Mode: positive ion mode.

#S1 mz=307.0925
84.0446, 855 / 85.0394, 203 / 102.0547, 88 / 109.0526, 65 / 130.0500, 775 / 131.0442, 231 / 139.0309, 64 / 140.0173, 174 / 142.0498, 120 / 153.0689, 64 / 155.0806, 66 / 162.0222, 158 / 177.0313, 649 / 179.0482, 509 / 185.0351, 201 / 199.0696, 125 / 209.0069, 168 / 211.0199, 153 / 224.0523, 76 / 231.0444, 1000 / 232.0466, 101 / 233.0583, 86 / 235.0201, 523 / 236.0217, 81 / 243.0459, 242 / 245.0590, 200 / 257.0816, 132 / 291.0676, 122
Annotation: Fragments with one fitting formula: 102.0547 C4H8NO2+, 85.0394 C3H5N2O+. RT 3.1 min.

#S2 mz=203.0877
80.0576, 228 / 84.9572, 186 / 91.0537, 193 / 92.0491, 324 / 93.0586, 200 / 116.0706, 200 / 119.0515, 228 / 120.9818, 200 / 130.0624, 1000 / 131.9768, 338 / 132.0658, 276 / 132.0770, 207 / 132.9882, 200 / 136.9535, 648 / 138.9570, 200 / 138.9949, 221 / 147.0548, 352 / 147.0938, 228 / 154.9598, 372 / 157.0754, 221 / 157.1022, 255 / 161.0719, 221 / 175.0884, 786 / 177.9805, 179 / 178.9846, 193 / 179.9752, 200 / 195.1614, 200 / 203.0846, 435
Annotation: No annotation. RT 3.3 min.

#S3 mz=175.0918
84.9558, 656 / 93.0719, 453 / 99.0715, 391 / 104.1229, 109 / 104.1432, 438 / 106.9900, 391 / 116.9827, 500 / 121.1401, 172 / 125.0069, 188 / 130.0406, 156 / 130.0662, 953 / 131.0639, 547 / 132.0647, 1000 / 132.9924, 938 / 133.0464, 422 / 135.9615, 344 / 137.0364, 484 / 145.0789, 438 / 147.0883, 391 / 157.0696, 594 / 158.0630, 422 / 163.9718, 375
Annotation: Neutral losses: NH3 to 158.0630, CH2O to 145.0789. RT 3.3 min.

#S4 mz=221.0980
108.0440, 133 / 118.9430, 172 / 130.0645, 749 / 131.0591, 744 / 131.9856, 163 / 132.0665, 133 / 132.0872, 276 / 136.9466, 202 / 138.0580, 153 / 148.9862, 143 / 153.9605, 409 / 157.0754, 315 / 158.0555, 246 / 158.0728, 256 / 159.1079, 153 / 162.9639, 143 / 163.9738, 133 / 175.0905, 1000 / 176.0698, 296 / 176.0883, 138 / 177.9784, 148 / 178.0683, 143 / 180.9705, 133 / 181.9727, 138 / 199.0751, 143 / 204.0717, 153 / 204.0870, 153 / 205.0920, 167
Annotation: Neutral losses: NH3 to 204.0717, CH2O2 to 175.0905. RT 3.3 min.

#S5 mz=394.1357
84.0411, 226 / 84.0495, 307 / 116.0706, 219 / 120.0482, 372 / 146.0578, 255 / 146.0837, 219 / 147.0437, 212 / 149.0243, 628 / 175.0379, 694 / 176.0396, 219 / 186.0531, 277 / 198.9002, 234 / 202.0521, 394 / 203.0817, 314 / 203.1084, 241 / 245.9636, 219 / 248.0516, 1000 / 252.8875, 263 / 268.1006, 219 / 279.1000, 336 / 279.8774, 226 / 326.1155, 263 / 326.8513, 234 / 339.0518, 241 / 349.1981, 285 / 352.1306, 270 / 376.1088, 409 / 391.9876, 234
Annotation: Fragments with one fitting formula: 116.0706 C5H10NO2+. Formula candidates: C19H24NO6S+, score 0.11. RT 4.3 min.

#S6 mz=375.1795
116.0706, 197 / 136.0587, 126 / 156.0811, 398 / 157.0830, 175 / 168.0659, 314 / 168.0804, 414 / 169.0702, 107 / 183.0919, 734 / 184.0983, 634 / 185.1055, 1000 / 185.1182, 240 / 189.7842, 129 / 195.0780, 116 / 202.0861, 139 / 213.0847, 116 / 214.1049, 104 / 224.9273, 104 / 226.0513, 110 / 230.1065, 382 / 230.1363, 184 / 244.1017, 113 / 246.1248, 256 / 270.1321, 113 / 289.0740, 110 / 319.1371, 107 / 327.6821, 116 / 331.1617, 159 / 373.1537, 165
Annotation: Fragments with one fitting formula: 116.0706 C5H10NO2+. Formula candidates: C16H27N2O8+, score 0.17. RT 4.4 min.

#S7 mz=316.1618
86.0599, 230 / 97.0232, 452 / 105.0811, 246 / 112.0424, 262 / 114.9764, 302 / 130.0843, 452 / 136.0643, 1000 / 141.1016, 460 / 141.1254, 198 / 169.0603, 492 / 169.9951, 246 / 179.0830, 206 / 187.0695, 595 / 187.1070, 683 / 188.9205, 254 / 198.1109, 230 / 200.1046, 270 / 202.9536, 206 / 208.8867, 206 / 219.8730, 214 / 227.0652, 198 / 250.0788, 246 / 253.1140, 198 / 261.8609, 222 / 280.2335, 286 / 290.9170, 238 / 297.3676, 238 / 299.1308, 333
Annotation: Neutral losses: NH3 to 299.1308. Fragments with one fitting formula: 86.0599 C4H8NO+. RT 4.5 min.

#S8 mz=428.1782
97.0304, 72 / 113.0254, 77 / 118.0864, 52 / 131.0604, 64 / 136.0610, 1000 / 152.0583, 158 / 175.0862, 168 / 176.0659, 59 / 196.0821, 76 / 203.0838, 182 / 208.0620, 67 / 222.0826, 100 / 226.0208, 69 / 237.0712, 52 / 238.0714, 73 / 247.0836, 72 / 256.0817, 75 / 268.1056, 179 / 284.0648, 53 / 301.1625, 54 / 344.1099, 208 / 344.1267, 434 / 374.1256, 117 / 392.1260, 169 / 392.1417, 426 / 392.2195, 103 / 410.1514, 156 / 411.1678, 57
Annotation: Fragments with one fitting formula: 118.0864 C5H12NO2+, 97.0304 C5H5O2+. RT 4.6 min.

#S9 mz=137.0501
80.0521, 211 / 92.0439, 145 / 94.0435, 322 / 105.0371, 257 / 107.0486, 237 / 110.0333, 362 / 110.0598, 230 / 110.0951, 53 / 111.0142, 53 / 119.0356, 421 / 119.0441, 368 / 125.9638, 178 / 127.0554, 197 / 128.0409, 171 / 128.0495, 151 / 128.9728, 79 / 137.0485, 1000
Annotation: Neutral losses: HNCO to 94.0435. RT 4.6 min.

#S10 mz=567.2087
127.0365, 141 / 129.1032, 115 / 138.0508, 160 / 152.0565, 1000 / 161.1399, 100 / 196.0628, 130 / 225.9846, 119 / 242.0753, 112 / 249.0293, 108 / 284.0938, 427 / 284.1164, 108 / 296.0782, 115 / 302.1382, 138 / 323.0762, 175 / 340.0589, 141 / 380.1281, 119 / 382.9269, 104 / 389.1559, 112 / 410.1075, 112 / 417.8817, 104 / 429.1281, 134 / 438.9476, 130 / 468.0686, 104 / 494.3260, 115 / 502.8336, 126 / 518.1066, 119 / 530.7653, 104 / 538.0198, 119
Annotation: Fragments with one fitting formula: 161.1399 C6H17N4O+. Formula candidates: C22H35N2O15+, score 0.08. RT 4.6 min.

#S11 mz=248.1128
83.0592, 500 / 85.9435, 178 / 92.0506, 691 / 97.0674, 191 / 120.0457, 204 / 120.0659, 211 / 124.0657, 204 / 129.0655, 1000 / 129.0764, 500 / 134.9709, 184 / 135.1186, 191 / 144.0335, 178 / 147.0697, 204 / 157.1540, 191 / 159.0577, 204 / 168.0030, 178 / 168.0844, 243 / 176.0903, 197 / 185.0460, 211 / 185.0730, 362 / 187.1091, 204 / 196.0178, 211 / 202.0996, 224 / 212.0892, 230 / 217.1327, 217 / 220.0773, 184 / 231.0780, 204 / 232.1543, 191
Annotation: Neutral losses: 2 H2O to 212.0892. Fragments with one fitting formula: 135.1186 C10H15+. RT 4.7 min.

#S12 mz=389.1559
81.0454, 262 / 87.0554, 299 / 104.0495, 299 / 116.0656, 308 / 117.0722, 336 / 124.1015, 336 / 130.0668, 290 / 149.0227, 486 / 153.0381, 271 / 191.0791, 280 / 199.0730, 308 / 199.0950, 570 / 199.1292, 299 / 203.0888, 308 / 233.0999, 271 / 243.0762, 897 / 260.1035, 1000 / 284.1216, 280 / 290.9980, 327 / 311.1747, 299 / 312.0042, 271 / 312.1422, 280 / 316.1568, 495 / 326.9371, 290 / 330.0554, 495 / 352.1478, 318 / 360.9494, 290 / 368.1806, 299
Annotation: Fragments with one fitting formula: 87.0554 C3H7N2O+, 81.0454 C4H5N2+. Formula candidates: C20H25N2O4S+, score 0.13. RT 4.7 min.

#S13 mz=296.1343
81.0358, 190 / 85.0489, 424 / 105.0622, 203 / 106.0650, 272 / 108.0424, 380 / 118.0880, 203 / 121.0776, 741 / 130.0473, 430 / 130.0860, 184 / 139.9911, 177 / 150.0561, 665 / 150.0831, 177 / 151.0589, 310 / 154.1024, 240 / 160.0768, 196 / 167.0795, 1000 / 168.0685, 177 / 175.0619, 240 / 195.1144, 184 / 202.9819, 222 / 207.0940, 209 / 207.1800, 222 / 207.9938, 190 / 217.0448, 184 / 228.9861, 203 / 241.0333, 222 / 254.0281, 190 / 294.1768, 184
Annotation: Fragments with one fitting formula: 118.0880 C5H12NO2+. RT 4.7 min.

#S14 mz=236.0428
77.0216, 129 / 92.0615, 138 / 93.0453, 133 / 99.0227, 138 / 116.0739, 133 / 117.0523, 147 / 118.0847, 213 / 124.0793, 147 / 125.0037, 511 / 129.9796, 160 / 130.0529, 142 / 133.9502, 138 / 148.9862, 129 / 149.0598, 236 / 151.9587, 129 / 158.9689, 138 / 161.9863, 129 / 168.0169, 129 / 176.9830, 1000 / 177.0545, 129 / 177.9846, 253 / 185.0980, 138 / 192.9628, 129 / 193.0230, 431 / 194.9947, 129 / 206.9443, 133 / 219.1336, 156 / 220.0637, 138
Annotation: Fragments with one fitting formula: 77.0216 C2H5O3+. RT 4.7 min.

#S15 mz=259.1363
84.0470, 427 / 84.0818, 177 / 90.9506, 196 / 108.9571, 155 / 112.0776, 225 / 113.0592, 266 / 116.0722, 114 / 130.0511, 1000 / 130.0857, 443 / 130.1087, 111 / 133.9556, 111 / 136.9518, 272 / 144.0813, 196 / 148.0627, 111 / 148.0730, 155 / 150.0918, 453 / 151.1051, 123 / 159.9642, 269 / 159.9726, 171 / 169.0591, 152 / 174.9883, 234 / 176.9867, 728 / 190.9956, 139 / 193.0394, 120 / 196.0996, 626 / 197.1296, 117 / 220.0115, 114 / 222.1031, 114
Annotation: Fragments with one fitting formula: 116.0722 C5H10NO2+, 112.0776 C6H10NO+. RT 4.8 min.
